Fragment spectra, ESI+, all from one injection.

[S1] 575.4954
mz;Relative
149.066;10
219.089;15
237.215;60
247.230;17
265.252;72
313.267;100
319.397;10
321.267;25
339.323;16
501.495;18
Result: Precursor loses C2H2O3 to 501.495. RT = 46.1 min

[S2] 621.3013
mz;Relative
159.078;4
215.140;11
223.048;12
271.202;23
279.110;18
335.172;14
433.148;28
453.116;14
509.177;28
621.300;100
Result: Formula candidates: C31H45N2O11+ (score 0.11, explains 90%). RT = 46.7 min

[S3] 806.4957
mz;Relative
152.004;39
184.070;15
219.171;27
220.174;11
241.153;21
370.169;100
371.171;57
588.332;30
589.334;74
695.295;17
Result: Best ion formula, uncertain: C42H74NNaO10P+. This ion alone may not settle the call. RT = 47.4 min

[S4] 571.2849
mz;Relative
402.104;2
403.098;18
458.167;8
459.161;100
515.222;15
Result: Precursor loses C4H8 to 515.222. Formula candidates: C27H43N2O11+ (score 0.17, explains 96%). RT = 48.8 min

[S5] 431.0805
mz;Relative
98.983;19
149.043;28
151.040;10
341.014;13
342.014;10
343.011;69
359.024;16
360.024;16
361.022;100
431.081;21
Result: Reads as inorganic or metal-containing ion. This scan alone may not settle the call. Estimated probability 0.75. RT = 50.7 min

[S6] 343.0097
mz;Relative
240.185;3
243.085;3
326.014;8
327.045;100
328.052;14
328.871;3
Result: Reads as inorganic or metal-containing ion. This scan alone may not settle the call. Estimated probability 0.77. RT = 50.7 min

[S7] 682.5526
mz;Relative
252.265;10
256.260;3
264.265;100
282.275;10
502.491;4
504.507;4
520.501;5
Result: Reads as inorganic or metal-containing ion. This scan alone may not settle the call. Estimated probability 0.78. RT = 52.4 min

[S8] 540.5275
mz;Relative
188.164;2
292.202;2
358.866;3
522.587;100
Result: Reads as inorganic or metal-containing ion. Estimated probability 0.65. RT = 54.0 min

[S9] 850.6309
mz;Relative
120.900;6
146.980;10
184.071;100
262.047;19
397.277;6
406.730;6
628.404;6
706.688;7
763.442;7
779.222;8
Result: Best ion formula, uncertain: C49H89NO8P+. RT = 55.1 min

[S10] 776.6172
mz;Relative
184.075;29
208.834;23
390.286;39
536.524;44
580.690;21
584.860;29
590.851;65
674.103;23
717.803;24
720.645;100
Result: Best ion formula, uncertain: C43H87NO8P+. RT = 55.2 min

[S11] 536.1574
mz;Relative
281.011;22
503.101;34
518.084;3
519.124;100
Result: Reads as siloxane background ion. This scan alone may not settle the call. Estimated probability 0.93. RT = 55.6 min

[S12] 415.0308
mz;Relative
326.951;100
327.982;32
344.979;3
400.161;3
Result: Reads as inorganic or metal-containing ion. Estimated probability 0.65. RT = 55.7 min

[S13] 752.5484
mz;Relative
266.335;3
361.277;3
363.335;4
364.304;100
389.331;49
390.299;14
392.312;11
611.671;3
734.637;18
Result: Formula candidates: C46H74NO7+ (score 0.13, explains 73%). RT = 58.1 min

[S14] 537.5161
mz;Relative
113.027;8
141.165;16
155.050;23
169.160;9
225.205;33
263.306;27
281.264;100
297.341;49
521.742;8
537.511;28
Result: Small ions: 169.160 C11H21O+, 141.165 C10H21+. RT = 58.8 min

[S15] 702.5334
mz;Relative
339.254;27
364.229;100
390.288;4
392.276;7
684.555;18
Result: Formula candidates: C42H72NO7+ (score 0.13, explains 69%). RT = 58.9 min

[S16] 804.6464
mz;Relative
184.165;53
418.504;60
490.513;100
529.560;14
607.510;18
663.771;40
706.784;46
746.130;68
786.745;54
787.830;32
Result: Best ion formula, uncertain: C45H91NO8P+. RT = 59.0 min

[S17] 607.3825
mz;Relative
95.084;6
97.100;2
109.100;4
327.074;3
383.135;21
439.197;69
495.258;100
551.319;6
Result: Formula candidates: C34H55O9+ (score 0.25, explains 62%). RT = 59.1 min

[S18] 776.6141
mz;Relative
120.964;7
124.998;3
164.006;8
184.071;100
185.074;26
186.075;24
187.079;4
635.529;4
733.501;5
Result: Best ion formula, uncertain: C43H87NO8P+. This scan alone may not settle the call. RT = 59.7 min

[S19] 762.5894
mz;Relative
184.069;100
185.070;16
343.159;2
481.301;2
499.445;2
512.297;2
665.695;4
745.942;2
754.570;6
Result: Best ion formula, uncertain: C45H80NO8+. Much of the strong signal is not assigned to this ion. RT = 59.9 min

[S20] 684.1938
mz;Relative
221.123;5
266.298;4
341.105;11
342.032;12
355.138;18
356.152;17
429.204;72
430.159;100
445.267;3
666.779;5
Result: Reads as siloxane background ion. This scan alone may not settle the call. Estimated probability 0.93. RT = 61.3 min

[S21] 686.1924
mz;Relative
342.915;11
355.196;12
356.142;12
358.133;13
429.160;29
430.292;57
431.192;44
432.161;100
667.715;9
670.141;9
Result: Best ion formula, uncertain: C29H36NO18+. This scan alone may not settle the call. Estimated probability 0.79. RT = 61.3 min.
Peaks:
  432.161 C19H28O11+•
  431.192 C20H31O10+
  429.160 C16H29O13+
  358.133 C12H24NO11+
  356.142 C27H18N+

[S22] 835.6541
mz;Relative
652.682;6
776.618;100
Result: Tentatively the lipid PS O-39:1 (C45H88NO9P, [M+NH4]+). Estimated probability 0.54. RT = 61.4 min.
Peaks:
  776.618 C43H87NO8P+ (loss of C2H5NO)

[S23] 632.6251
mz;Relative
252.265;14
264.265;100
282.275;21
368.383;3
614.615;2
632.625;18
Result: Best ion formula, uncertain: C42H80NO2+. What was isolated is the M+2 isotope of that ion. RT = 62.5 min

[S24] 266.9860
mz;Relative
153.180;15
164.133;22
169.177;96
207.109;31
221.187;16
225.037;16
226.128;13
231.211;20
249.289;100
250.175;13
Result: Reads as inorganic or metal-containing ion. This scan alone may not settle the call. Estimated probability 0.78. RT = 63.1 min

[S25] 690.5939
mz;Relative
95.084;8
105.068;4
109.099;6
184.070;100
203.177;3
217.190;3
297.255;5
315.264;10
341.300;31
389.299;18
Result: Reads as inorganic or metal-containing ion. This scan alone may not settle the call. Estimated probability 0.78. RT = 63.4 min

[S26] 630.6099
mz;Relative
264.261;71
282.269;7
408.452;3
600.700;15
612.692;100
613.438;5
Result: Reads as inorganic or metal-containing ion. This scan alone may not settle the call. Estimated probability 0.78. RT = 63.7 min

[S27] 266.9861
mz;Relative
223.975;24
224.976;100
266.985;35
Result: Reads as inorganic or metal-containing ion. Estimated probability 0.80. RT = 64.2 min

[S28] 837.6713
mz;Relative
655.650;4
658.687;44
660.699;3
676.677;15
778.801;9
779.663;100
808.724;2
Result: Best ion formula, uncertain: C50H94O7P+. This ion alone may not settle the call. RT = 64.5 min

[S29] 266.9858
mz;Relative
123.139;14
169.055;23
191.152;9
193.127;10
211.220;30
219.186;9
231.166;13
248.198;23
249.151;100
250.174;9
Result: Reads as inorganic or metal-containing ion. This scan alone may not settle the call. Estimated probability 0.78. RT = 65.9 min

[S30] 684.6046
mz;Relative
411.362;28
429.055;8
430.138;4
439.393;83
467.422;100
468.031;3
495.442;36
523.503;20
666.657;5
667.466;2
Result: Formula candidates: C43H78N3O3+ (score 0.44, explains 66%). RT = 66.1 min

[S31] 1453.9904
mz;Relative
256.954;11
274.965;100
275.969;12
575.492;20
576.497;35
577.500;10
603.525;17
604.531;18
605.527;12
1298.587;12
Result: Best ion formula, uncertain: C79H146NaO17P2+. What was isolated is the M+2 isotope of that ion. RT = 66.5 min

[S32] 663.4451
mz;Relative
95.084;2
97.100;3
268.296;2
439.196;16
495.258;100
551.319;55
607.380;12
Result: Precursor loses C4H8 to 607.380. Formula candidates: C36H64NaO9+ (score 0.52, explains 73%). The first would be C36H64O9 as [M+Na]+. Under C36H64NaO9+: fragments: 607.380 C32H56NaO9+, 551.319 C28H48NaO9+, 495.258 C24H40NaO9+, 439.196 C20H32NaO9+. RT = 66.9 min

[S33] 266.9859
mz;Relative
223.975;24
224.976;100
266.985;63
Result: Reads as inorganic or metal-containing ion. Estimated probability 0.80. RT = 66.9 min

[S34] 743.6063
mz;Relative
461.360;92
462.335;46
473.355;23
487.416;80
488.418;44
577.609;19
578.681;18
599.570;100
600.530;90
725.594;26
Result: Precursor loses H2O to 725.594. Formula candidates: C42H84N2O6P+ (score 0.89, explains 81%). The first would be C42H83N2O6P as [M+H]+. Under C42H84N2O6P+: assigned ions: 725.594 C42H82N2O5P+, 462.335 C24H49NO5P+. RT = 67.6 min

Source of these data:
Source: Homo sapiens
Instrument: LTQ Orbitrap Velos
Strain: Calu-3
Time: 48 h
Method: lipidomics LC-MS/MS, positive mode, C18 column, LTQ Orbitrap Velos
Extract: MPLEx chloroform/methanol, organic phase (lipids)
Material: cultured lung cells, lipid extract
Treatment: pandemic H1N1 influenza virus (Cal04)
Dataset: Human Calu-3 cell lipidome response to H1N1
